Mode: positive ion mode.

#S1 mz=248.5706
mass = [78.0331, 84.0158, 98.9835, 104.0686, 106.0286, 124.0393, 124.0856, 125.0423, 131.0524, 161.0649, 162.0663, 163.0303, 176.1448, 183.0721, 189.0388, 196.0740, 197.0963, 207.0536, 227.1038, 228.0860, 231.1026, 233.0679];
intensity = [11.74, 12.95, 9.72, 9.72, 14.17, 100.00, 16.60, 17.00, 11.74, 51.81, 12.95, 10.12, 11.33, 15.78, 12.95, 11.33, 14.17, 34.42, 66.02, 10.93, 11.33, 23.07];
Unassigned. Eluted at 161 s.

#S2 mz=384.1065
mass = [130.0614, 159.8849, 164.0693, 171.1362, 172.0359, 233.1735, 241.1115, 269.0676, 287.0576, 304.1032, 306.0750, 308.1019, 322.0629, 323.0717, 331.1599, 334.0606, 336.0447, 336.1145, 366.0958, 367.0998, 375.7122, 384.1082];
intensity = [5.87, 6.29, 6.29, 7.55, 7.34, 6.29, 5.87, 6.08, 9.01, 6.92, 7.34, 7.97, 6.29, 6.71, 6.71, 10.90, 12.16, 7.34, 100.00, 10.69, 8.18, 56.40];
Ion C20H18NO7+, likely [M+H]+ of C20H17NO7; structure open. A better scan would help confirm this. Eluted at 179 s.
Candidates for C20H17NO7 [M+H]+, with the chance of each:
  COc1ccc2c(c1OC)C(=O)OC2(O)C1=NCCc2cc3c(cc21)OCO3: 0.14
  chilenine, COc1ccc2c(c1OC)C(=O)N1CCc3cc4c(cc3C(=O)C21O)OCO4: 0.06
  something else: 0.80
Peak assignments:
  384.1082 C20H18NO7+ precursor
  366.0958 C20H16NO6+ (H2O lost)
  306.0750 C18H12NO4+ (C2H6O3 lost)
  164.0693 C9H10NO2+

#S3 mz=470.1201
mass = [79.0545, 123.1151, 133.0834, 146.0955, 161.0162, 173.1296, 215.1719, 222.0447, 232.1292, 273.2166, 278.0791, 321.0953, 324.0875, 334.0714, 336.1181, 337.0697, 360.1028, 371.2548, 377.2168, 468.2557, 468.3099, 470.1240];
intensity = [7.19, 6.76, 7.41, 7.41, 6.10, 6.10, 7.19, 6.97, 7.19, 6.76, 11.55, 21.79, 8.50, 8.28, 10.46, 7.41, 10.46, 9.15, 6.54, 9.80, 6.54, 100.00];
Fragments with one fitting formula: 146.0955 C10H12N+, 79.0545 C6H7+. Eluted at 239 s.

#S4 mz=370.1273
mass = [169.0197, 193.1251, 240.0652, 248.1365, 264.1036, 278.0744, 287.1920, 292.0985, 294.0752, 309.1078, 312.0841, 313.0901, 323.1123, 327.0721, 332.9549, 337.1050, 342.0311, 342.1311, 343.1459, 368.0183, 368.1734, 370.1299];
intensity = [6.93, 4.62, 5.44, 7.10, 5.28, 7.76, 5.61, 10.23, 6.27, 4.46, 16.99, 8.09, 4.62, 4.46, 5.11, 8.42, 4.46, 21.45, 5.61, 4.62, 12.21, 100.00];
Tentative composition C20H20NO6+. A better scan would help confirm this. Eluted at 263 s.

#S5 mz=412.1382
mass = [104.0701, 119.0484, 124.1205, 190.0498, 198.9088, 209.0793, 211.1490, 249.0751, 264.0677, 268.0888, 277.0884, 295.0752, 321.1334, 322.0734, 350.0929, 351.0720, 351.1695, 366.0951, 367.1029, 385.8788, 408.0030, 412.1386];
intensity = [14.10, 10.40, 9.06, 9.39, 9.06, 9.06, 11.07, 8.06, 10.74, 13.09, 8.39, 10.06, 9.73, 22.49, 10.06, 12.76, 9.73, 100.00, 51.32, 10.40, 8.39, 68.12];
Tentative composition C22H22NO7+. Eluted at 263 s.
Candidates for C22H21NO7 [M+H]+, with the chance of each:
  CCOC(=O)CCc1c(C)c2ccc(OCc3ccc([N+](=O)[O-])cc3)cc2oc1=O: 0.31
  CCOC(=O)C1=C(Nc2ccccc2)OC(=Cc2cc(OC)c(O)c(OC)c2)C1=O: 0.04
  CCOC12C(=O)c3ccc(OC)c(OC)c3C(=O)N1CCc1cc3c(cc12)OCO3 (in silico): 0.03
  something else: 0.62
Peak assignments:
  412.1386 C22H22NO7+ precursor
  367.1029 C20H17NO6+•
  366.0951 C20H16NO6+ (C2H6O lost)
  351.0720 C19H13NO6+•
  295.0752 C21H11O2+ (CH11NO5 lost)
  268.0888 C20H12O+•
  249.0751 C13H13O5+ (C9H9NO2 lost)
  211.1490 C16H19+
  209.0793 C11H13O4+
  190.0498 C10H8NO3+
  119.0484 C8H7O+
  104.0701 C4H10NO2+

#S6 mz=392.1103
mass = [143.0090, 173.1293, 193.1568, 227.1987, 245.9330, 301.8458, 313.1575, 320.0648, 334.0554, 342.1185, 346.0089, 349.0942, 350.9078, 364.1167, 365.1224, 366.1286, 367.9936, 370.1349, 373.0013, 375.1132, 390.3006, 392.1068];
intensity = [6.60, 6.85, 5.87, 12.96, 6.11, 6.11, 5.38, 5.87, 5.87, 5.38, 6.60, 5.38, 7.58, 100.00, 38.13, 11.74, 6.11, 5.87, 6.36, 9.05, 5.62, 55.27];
Tentative composition C20H19NNaO6+. Eluted at 273 s.
Peak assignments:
  392.1068 C20H19NNaO6+ precursor
  364.1167 C19H19NNaO5+ (CO lost)

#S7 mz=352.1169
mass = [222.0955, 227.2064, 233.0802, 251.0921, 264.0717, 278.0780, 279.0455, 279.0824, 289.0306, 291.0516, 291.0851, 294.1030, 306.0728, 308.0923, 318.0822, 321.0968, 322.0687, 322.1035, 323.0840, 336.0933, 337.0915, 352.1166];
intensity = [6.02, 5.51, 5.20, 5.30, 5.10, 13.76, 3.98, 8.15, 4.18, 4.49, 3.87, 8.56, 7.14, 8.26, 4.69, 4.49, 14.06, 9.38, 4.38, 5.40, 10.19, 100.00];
Tentative composition C20H18NO5+. Eluted at 275 s.

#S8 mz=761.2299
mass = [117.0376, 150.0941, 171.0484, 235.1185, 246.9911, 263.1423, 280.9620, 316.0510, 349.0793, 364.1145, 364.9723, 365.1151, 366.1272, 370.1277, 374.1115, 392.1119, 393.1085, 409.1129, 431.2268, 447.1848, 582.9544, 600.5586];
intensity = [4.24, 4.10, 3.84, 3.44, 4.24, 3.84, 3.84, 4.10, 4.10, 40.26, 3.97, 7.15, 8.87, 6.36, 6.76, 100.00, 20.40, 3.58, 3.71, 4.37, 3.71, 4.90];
Tentative composition C40H38N2NaO12+. Eluted at 275 s.
Peak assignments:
  370.1277 C20H20NO6+
  366.1272 C28H16N+
  364.1145 C19H19NNaO5+
  316.0510 C8H14NO12+

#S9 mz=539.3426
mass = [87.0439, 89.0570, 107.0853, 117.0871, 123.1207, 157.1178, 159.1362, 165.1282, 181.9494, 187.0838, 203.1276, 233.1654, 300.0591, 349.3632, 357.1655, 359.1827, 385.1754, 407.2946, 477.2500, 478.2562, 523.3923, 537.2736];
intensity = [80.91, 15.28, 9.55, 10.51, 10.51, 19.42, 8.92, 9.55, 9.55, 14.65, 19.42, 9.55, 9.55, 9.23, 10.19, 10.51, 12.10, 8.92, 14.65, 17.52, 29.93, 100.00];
Fragments with one fitting formula: 107.0853 C8H11+, 87.0439 C4H7O2+. Eluted at 338 s.

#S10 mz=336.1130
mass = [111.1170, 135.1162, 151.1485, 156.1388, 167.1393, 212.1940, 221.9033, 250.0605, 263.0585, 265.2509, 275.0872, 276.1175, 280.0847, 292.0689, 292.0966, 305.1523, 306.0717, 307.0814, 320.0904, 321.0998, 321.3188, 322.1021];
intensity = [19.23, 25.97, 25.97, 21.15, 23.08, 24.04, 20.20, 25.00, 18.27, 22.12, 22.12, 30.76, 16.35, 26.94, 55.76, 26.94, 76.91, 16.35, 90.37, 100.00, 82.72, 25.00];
Fragments with one fitting formula: 156.1388 C9H18NO+, 151.1485 C11H19+, 135.1162 C10H15+, 111.1170 C8H15+. Eluted at 507 s.

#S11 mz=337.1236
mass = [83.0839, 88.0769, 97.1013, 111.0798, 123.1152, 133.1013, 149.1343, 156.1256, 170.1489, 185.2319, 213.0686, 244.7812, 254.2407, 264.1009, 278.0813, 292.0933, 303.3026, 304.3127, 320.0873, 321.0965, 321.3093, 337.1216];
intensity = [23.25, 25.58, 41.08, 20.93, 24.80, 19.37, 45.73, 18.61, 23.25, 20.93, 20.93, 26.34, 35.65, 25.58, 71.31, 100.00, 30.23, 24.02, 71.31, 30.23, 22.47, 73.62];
Fragments with one fitting formula: 133.1013 C10H13+, 97.1013 C7H13+. Eluted at 509 s.

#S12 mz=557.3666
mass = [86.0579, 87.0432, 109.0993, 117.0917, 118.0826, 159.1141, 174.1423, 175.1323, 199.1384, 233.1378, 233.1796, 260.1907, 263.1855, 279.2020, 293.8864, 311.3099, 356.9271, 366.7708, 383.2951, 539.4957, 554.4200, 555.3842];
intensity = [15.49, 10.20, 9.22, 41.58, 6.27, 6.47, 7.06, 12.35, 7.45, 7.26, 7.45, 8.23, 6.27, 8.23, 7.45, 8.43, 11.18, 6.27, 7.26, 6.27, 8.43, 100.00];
Fragments with one fitting formula: 117.0917 C6H13O2+, 87.0432 C4H7O2+. Eluted at 512 s.

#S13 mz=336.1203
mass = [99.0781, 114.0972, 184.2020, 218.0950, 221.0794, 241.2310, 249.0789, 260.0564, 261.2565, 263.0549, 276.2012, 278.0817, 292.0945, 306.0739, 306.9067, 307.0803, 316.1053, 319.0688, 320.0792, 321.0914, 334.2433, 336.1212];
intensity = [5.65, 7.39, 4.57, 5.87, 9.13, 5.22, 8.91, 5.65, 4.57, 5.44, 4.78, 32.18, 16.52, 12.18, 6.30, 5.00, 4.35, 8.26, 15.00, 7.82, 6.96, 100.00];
Tentative composition C18H19NNaO4+. Eluted at 522 s.

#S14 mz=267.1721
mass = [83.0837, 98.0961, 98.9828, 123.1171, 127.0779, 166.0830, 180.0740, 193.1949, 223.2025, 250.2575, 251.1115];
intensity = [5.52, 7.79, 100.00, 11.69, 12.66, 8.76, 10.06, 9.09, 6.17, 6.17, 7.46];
Ion C12H28O4P+, likely [M+H]+ of C12H27O4P; structure open. Eluted at 559 s.

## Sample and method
Organism: Homo sapiens
Instrument: maXis impact HD
Material: stool (fecal swab)
Method: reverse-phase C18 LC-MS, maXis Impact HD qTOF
Extract: 90% ethanol-water
Data set: American Gut Phase 1 - Metabolomics
Accession: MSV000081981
